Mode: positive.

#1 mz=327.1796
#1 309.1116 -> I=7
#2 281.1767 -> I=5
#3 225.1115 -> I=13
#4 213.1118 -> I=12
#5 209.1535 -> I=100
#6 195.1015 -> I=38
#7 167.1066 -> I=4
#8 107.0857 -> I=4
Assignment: Fragment formulas: 213.1118 C11H17O4+, 209.1535 C13H21O2+, 195.1015 C11H15O3+, 167.1066 C10H15O2+, 107.0857 C8H11+. Likely formula C17H26O6 ([M+H]+, ion C17H27O6+). (p = 0.78). Elutes at 7.9 min.

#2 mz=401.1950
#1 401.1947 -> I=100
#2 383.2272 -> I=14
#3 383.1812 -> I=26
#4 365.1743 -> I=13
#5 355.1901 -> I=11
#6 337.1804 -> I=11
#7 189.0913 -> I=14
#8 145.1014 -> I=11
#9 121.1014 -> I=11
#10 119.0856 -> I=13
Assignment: Losses from the precursor: 2 H2O to 365.1743, CH2O2 to 355.1901, CH2O2 + H2O to 337.1804. Fragment formulas: 355.1901 C22H27O4+, 337.1804 C22H25O3+, 189.0913 C12H13O2+, 145.1014 C11H13+, 121.1014 C9H13+, 119.0856 C9H11+. Best ion formula, uncertain: C23H29O6+. (p = 0.87). Elutes at 8.0 min.

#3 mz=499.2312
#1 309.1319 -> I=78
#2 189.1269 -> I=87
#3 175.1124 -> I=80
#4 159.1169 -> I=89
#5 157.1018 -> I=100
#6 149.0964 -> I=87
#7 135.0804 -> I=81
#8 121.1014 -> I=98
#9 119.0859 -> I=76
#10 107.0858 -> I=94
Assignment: Best ion formula, uncertain: C28H35O8+. (p = 0.84). Elutes at 8.0 min.

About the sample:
Source given for the study: environmental samples
Acquired on: Q Exactive
Preparation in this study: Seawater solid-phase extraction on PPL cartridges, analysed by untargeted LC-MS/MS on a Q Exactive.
Extract: PPL solid-phase extraction
Material: coastal sea water DOM
Data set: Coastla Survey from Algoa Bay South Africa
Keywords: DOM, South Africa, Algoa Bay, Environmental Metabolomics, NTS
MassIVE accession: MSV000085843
